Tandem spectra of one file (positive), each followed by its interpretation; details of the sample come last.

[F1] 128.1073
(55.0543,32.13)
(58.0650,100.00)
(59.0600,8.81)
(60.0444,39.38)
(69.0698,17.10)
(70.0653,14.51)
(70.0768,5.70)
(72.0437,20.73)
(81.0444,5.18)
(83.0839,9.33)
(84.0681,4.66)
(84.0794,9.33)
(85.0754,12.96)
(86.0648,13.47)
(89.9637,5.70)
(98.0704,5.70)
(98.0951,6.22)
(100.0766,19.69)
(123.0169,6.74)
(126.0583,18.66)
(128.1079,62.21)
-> Likely formula C7H13NO ([M+H]+, ion C7H14NO+). Confidence 0.83. RT 756 s.
Fragment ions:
55.0543 C4H7+
58.0650 C3H8N+
60.0444 C2H6NO+
69.0698 C5H9+
70.0653 C4H8N+
72.0437 C3H6NO+
100.0766 C5H10NO+
128.1079 precursor

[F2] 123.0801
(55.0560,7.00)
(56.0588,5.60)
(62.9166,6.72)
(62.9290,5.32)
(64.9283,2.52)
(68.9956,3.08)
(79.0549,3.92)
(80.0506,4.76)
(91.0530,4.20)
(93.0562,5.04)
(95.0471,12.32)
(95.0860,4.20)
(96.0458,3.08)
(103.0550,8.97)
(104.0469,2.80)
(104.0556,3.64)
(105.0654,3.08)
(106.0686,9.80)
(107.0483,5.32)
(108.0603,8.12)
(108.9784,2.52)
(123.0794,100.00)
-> Likely formula C8H10O ([M+H]+, ion C8H11O+). RT 756 s.

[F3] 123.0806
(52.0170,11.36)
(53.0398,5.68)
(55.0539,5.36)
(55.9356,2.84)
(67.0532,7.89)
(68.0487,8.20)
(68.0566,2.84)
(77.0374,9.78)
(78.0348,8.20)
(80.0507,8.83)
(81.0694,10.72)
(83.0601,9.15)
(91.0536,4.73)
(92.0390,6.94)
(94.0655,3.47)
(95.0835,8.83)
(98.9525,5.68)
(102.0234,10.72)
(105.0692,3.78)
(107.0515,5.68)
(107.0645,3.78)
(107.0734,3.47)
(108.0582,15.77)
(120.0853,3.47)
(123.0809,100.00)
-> Likely formula C8H10O ([M+H]+, ion C8H11O+). RT 757 s.

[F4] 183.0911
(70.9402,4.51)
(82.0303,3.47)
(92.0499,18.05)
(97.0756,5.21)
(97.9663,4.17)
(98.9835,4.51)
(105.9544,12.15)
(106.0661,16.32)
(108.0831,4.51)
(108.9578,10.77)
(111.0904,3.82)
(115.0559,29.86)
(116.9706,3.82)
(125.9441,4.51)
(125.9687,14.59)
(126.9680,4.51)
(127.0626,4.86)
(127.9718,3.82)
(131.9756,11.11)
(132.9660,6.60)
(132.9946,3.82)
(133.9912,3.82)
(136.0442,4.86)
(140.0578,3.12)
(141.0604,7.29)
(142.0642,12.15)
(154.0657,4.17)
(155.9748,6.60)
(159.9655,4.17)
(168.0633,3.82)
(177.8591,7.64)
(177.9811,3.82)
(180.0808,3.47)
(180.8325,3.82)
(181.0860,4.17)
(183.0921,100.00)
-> Ion formula C12H11N2+; adduct and structure open. A better scan would help confirm this. RT 759 s.

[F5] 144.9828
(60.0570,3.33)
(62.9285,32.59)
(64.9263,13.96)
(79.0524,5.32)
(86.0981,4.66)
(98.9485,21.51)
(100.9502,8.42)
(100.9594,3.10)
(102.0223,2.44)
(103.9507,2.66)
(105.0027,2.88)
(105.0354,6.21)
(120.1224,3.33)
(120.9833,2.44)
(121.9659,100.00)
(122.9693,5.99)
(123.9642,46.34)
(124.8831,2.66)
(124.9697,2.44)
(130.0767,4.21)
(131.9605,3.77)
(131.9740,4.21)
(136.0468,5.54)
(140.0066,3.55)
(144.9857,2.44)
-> Reads as inorganic or metal-containing ion. Confidence 0.80. RT 759 s.

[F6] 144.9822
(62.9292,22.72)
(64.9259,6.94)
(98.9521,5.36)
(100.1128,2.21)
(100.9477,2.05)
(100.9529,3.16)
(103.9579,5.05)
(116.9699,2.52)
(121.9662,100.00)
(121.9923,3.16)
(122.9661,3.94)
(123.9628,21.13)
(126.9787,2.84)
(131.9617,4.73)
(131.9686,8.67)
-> Reads as inorganic or metal-containing ion. Confidence 0.80. RT 760 s.

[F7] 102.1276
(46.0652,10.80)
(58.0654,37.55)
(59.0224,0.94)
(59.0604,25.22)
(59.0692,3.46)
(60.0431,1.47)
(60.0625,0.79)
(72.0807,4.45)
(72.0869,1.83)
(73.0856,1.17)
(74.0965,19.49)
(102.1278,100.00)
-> [M+H]+ of C6H15N, probably Triethylamine, CCN(CC)CC. Class: Organonitrogen compounds. Confidence 0.82. RT 761 s.
Fragment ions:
46.0652 C2H8N+
58.0654 C3H8N+
72.0807 C4H10N+
74.0965 C4H12N+
102.1278 precursor
Possible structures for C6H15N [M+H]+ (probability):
Triethylamine, CCN(CC)CC: 82%
none of these: 18%

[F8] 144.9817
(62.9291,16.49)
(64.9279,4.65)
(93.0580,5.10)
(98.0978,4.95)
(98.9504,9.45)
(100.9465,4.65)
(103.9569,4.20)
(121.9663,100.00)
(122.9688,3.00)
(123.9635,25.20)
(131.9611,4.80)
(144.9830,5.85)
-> Reads as inorganic or metal-containing ion. Confidence 0.80. RT 762 s.

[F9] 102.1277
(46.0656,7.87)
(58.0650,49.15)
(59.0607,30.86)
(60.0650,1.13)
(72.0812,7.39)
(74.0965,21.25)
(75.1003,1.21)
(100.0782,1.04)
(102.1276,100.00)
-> [M+H]+ of C6H15N, probably Triethylamine, CCN(CC)CC. Class: Organonitrogen compounds. Confidence 0.82. RT 763 s.
Fragment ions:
46.0656 C2H8N+
58.0650 C3H8N+
72.0812 C4H10N+
74.0965 C4H12N+
102.1276 precursor
Possible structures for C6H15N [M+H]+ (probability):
Triethylamine, CCN(CC)CC: 82%
none of these: 18%

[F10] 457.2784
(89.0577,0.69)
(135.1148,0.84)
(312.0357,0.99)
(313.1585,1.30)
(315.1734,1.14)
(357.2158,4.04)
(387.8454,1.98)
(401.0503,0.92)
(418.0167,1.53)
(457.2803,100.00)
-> Best ion formula, uncertain: C22H42NaO8+. A better scan would help confirm this. RT 764 s.

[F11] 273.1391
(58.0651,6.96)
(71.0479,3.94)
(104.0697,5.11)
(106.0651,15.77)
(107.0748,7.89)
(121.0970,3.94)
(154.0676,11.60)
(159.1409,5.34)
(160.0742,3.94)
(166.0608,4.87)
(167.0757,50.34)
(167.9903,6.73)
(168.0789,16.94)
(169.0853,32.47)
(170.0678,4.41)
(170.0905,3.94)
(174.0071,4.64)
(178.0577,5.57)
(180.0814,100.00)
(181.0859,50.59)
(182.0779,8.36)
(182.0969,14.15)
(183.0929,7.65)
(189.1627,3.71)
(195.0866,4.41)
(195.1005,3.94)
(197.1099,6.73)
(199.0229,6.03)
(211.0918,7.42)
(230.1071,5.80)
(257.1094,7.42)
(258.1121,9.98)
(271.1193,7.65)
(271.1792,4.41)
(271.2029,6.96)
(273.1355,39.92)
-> Best ion formula, uncertain: C19H17N2+. A better scan would help confirm this. RT 766 s.

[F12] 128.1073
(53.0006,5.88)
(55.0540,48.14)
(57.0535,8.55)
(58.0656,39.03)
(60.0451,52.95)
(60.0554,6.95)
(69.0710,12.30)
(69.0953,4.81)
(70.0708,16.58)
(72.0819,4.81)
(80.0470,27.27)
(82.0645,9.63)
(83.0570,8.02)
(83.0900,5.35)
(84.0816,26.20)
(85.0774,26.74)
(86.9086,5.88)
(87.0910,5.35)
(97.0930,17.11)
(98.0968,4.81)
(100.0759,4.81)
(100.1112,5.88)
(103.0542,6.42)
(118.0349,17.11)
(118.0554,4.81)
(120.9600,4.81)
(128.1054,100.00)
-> Best ion formula, uncertain: C7H14NO+. Confidence 0.63. RT 766 s.
Fragment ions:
55.0540 C4H7+
58.0656 C3H8N+
60.0451 C2H6NO+
82.0645 C5H8N+
84.0816 C5H10N+
100.0759 C5H10NO+
100.1112 C6H14N+

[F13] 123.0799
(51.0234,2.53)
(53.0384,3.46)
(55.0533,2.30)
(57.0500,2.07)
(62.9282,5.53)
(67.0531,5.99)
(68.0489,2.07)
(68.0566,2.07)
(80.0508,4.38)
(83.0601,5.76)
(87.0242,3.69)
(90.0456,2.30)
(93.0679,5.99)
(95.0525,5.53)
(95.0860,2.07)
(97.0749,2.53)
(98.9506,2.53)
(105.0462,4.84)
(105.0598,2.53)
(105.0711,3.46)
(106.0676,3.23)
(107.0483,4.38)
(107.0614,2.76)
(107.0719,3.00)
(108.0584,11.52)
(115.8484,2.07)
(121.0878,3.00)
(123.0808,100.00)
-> Ion formula C8H11O+; adduct and structure open. RT 767 s.

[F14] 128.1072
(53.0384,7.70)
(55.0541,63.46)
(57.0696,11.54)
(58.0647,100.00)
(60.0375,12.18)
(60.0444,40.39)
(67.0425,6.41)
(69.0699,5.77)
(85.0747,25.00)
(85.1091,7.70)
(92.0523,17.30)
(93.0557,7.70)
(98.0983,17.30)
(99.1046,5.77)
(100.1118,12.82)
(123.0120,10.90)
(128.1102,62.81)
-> Likely formula C7H13NO ([M+H]+, ion C7H14NO+). Confidence 0.84. RT 768 s.
Fragment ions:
53.0384 C4H5+
55.0541 C4H7+
57.0696 C4H9+
58.0647 C3H8N+
60.0444 C2H6NO+
69.0699 C5H9+
100.1118 C6H14N+

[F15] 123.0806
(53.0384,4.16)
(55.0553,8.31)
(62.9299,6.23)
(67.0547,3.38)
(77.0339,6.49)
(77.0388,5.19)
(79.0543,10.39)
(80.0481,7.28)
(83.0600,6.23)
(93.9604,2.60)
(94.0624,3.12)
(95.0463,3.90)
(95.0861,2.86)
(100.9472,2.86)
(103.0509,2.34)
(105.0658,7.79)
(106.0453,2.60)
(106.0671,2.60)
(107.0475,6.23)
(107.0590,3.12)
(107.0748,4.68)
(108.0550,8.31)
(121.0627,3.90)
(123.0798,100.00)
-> Likely formula C8H10O ([M+H]+, ion C8H11O+). RT 769 s.

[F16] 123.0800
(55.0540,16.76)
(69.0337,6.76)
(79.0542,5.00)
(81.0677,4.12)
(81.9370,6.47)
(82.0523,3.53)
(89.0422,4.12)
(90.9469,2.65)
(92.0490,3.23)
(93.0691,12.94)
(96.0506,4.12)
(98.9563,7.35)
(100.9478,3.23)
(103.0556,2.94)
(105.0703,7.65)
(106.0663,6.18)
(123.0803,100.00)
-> Likely formula C8H10O ([M+H]+, ion C8H11O+). Confidence 0.72. RT 770 s.
Fragment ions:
55.0540 C4H7+
69.0337 C4H5O+
79.0542 C6H7+
93.0691 C7H9+
105.0703 C8H9+
123.0803 precursor
Possible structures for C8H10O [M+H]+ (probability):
3-methylbicyclo[3.2.0]hept-3-en-6-one, CC1=CC2C(=O)CC2C1: 5%
6,6-dimethylbicyclo[2.2.0]hex-4-en-2-one, CC1(C)C=C2CC(=O)C21: 5%
2-cyclobutylidenecyclobutan-1-one, O=C1CCC1=C1CCC1: 4%
none of these: 86%

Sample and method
Sample origin: Dictyotales
MS platform: UHPLC-ESI-MS qTof
Preparation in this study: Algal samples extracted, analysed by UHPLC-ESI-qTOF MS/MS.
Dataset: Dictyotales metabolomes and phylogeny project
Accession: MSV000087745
